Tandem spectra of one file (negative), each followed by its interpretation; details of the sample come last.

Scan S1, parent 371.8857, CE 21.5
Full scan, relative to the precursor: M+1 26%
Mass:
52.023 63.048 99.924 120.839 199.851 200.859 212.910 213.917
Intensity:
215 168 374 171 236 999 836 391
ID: Likely inorganic or metal-containing ion. (p = 0.80). Observed at 7.3 min.

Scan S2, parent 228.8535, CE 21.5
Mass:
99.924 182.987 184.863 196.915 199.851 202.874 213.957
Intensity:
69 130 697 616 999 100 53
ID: Likely inorganic or metal-containing ion. (p = 0.80) The spectrum may be mixed. Observed at 7.3 min.

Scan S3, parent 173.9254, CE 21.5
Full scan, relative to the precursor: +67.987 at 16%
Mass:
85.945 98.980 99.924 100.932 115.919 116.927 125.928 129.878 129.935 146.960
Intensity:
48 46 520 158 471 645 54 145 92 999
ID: Likely inorganic or metal-containing ion. (p = 0.80). Observed at 7.4 min.

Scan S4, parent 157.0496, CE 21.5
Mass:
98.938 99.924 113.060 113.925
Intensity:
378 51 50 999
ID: Likely inorganic or metal-containing ion. (p = 0.80) The spectrum may be mixed. Observed at 7.2 min.

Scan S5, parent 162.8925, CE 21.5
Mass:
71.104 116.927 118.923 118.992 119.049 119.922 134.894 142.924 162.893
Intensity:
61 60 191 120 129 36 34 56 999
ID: Likely inorganic or metal-containing ion. This scan alone may not settle the call. (p = 0.78) The spectrum may be mixed. Observed at 7.3 min.

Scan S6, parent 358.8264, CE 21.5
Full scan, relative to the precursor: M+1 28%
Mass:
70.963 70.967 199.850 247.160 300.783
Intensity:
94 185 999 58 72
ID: Likely inorganic or metal-containing ion. (p = 0.65). Observed at 7.4 min.

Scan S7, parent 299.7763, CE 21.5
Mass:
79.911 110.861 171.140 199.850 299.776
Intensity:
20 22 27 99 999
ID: Likely inorganic or metal-containing ion. (p = 0.65). Observed at 7.2 min.

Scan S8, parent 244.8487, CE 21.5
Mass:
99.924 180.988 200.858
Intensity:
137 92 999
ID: Likely inorganic or metal-containing ion. This scan alone may not settle the call. (p = 0.78). Observed at 7.2 min.

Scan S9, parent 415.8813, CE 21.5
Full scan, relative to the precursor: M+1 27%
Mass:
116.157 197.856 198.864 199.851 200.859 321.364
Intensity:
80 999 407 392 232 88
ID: Likely inorganic or metal-containing ion. (p = 0.80). Observed at 7.2 min.

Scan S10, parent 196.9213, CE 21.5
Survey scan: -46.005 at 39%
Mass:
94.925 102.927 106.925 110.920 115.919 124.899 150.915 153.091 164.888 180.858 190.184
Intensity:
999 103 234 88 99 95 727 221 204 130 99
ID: Likely inorganic or metal-containing ion. (p = 0.80). Observed at 7.3 min.

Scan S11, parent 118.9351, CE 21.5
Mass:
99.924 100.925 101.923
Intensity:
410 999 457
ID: Likely inorganic or metal-containing ion. This scan alone may not settle the call. (p = 0.78) The spectrum may be mixed. Observed at 7.2 min.

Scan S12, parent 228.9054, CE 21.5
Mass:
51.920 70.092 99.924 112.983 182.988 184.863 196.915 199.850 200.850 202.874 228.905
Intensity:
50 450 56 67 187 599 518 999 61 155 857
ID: Likely inorganic or metal-containing ion. (p = 0.80) The spectrum may be mixed. Observed at 7.3 min.

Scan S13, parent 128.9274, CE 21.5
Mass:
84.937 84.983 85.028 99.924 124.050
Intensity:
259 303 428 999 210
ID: Likely inorganic or metal-containing ion. (p = 0.80) The spectrum may be mixed. Observed at 7.3 min.

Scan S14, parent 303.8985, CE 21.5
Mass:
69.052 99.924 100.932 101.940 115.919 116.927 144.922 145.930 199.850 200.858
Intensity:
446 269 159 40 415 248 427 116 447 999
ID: Likely inorganic or metal-containing ion. (p = 0.80). Observed at 7.3 min.

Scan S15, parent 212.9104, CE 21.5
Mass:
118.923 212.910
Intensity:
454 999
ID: Likely inorganic or metal-containing ion. (p = 0.80). Observed at 7.4 min.

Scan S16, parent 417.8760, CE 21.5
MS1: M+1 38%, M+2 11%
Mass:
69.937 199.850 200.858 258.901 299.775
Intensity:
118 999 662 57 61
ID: Likely inorganic or metal-containing ion. (p = 0.80). Observed at 7.4 min.

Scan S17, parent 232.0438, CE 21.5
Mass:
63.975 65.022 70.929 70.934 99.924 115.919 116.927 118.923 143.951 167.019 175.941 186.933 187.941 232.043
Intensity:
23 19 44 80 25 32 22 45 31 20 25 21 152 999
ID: Likely inorganic or metal-containing ion. (p = 0.65). Observed at 7.2 min.

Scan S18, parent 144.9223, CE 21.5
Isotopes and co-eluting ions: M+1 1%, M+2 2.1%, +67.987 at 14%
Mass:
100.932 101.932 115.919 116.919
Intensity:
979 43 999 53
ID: Likely inorganic or metal-containing ion. (p = 0.80). Observed at 7.2 min.

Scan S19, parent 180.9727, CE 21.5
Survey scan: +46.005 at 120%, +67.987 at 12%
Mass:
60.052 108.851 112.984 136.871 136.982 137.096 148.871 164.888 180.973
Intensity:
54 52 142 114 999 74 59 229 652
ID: Likely inorganic or metal-containing ion. (p = 0.80). Observed at 7.3 min.

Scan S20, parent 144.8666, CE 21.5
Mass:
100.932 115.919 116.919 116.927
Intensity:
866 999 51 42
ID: Likely inorganic or metal-containing ion. (p = 0.80) The spectrum may be mixed. Observed at 7.2 min.

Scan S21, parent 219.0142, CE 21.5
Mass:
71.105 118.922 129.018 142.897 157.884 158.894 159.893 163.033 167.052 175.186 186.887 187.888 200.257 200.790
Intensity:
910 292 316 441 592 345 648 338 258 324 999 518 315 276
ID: Likely inorganic or metal-containing ion. (p = 0.80) The spectrum may be mixed. Observed at 7.3 min.

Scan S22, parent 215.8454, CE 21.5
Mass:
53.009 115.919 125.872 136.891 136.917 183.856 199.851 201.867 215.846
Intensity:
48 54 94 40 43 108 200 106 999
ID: Likely inorganic or metal-containing ion. (p = 0.80). Observed at 7.2 min.

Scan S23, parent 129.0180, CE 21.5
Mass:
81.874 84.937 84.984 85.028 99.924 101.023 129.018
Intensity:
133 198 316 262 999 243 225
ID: Likely inorganic or metal-containing ion. (p = 0.80) The spectrum may be mixed. Observed at 7.3 min.

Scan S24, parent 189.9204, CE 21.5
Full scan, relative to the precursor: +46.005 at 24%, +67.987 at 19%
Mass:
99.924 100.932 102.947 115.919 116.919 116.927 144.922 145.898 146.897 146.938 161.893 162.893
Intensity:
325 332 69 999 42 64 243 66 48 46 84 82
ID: Likely inorganic or metal-containing ion. (p = 0.80). Observed at 7.2 min.

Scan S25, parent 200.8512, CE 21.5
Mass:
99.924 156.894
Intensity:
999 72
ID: Likely inorganic or metal-containing ion. This scan alone may not settle the call. (p = 0.78) The spectrum may be mixed. Observed at 7.3 min.

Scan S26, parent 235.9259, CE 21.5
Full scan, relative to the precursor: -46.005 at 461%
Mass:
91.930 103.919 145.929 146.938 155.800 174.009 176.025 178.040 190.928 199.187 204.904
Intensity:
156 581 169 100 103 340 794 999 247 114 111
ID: Likely inorganic or metal-containing ion. (p = 0.80). Observed at 7.3 min.

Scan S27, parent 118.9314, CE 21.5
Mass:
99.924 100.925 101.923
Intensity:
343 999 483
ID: Likely inorganic or metal-containing ion. (p = 0.80) The spectrum may be mixed. Observed at 7.2 min.

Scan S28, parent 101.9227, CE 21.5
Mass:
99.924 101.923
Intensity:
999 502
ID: Likely inorganic or metal-containing ion. This scan alone may not settle the call. (p = 0.78) The spectrum may be mixed. Observed at 7.3 min.

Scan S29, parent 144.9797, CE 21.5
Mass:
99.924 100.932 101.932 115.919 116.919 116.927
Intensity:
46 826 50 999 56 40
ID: Likely inorganic or metal-containing ion. (p = 0.80) The spectrum may be mixed. Observed at 7.2 min.

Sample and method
Species: Solanum lycopersicum
Mass spectrometer: Thermo Q Exactive Plus Orbitrap
This injection: strain: Moneymaker; method: C30 reversed phase, negative mode; treatment: hypoxia (48 h waterlogging); material: roots; extract: isopropanol/chloroform/methanol lipid extraction; chromatography: Reversed phase; Thermo Accucore C30 (150 x 2.1mm,2.6um)
Dataset: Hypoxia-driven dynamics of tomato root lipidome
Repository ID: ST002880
